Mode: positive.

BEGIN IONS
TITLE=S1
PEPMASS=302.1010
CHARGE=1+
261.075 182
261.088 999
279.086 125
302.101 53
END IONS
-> Formula: undetermined. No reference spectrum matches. tR 1.2 min.

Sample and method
Source: Mus musculus
Acquired on: Q Exactive
Extract: methanol-water (1:1), C18 fractions
Method: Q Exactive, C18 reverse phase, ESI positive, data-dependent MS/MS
Material: primary neuronal culture
Data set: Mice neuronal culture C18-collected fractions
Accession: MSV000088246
